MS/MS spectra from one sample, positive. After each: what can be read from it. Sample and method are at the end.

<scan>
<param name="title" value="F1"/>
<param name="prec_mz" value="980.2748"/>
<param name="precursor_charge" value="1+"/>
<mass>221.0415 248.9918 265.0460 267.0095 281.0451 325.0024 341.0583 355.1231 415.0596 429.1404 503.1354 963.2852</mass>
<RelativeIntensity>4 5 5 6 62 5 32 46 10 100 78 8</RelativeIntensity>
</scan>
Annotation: Reads as siloxane background ion. This scan alone may not settle the call. Estimated probability 0.93. Observed at 4068 s.

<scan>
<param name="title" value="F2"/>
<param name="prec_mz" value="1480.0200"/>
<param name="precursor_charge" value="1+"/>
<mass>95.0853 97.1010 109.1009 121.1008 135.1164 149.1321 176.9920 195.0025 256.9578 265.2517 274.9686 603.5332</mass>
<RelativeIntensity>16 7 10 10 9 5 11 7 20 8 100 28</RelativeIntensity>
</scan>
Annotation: C81H150NaO17P2+; most likely C81H150O17P2 as [M+Na]+. No structure assigned. Estimated probability 0.73. Observed at 4101 s.
Assigned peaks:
274.9686 C3H10NaO9P2+
265.2517 C18H33O+
256.9578 C3H8NaO8P2+
195.0025 C3H9NaO6P+
176.9920 C3H7NaO5P+
149.1321 C11H17+
135.1164 C10H15+
121.1008 C9H13+
109.1009 C8H13+
97.1010 C7H13+
95.0853 C7H11+

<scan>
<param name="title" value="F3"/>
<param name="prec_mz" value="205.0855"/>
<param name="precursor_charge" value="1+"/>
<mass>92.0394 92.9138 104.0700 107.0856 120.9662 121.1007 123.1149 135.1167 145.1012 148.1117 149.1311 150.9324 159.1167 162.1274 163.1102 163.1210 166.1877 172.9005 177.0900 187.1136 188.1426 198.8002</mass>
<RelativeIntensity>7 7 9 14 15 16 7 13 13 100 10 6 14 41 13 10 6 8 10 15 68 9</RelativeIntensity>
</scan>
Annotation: Ion formula probably C12H13O3+. The call may need more than this one scan. Observed at 4074 s.

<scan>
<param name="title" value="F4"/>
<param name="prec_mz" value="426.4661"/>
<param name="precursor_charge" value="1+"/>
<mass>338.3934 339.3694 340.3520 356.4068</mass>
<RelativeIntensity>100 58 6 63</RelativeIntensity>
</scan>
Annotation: Composition C28H60NO+; not identified further. This scan alone may not settle the call. Observed at 4119 s.

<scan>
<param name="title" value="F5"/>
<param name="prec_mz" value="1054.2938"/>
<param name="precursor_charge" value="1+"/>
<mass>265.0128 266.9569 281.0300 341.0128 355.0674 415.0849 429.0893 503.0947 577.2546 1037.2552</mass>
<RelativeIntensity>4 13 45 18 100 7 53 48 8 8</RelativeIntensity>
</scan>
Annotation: Reads as siloxane background ion. This scan alone may not settle the call. Estimated probability 0.93. Observed at 4116 s.

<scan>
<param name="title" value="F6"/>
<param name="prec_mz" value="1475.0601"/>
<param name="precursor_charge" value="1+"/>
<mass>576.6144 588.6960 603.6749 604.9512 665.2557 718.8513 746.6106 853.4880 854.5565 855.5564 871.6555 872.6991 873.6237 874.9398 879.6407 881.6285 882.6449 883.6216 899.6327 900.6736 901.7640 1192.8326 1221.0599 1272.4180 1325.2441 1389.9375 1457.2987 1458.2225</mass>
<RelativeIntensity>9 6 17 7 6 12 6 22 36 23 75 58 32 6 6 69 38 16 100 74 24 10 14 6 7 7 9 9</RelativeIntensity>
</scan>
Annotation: Ion formula probably C81H154NO17P2+. This ion alone may not settle the call. Some main peaks are unassigned, so the spectrum may be mixed. Observed at 4100 s.

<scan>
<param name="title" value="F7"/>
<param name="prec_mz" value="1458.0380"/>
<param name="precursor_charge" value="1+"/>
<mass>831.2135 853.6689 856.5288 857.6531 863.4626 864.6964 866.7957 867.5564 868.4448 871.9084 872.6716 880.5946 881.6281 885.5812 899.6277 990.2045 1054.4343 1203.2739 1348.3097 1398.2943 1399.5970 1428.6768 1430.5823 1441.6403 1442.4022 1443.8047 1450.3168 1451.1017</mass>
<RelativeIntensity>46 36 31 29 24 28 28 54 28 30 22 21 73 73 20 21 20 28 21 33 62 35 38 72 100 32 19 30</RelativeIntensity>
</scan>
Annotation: Ion formula probably C81H151O17P2+. This ion alone may not settle the call. Some main peaks are unassigned, so the spectrum may be mixed. Observed at 4098 s.

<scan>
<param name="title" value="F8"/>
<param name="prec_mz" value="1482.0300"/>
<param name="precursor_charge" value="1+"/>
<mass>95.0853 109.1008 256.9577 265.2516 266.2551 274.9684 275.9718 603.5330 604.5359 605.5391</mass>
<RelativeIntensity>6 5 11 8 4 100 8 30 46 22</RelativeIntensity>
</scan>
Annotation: Ion formula probably C81H150NaO17P2+. Likely class: Glycerophospholipids. What was isolated is the M+2 isotope of that ion. Estimated probability 0.79. Observed at 4079 s.

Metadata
Organism or sample type: Homo sapiens
Acquired on: LTQ Orbitrap Velos
This injection: treatment: mock infection; extract: MPLEx chloroform/methanol, organic phase; method: lipidomics, positive mode, LTQ Orbitrap Velos, HSS T3 column; time: 36 h; material: primary human airway epithelial cells
Dataset: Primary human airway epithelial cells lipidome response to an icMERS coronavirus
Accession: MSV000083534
